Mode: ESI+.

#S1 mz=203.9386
51.0200:4 70.0611:5 180.8883:12 185.9277:55[C4H3Cl3NO+ loss of H2O] 198.8973:6 203.9382:100[C4H5Cl3NO2+ precursor]
-> Ion formula probably C4H5Cl3NO2+. A better scan would help confirm this. Estimated probability 0.73. It comes off at 746 s.

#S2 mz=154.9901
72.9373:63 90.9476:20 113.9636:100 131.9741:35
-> Reads as inorganic or metal-containing ion. Estimated probability 0.80. It comes off at 746 s.

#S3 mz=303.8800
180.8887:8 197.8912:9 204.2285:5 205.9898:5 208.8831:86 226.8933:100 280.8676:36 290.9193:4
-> Reads as inorganic or metal-containing ion. Estimated probability 0.80. It comes off at 747 s.

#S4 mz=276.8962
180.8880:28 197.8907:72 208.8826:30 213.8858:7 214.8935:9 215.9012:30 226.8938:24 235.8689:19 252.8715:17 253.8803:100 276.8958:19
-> Reads as inorganic or metal-containing ion. Estimated probability 0.80. It comes off at 747 s.

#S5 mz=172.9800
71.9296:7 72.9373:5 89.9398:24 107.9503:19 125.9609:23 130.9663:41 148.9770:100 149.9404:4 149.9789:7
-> Reads as inorganic or metal-containing ion. Estimated probability 0.80. It comes off at 750 s.

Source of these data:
Sample origin: Mus musculus
MS platform: Q Exactive
Material: adrenal gland
Sex: female
Extract: methanol-water (1:1)
Method: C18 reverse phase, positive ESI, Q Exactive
Title: ABX 3D Mouse Plates 17-21
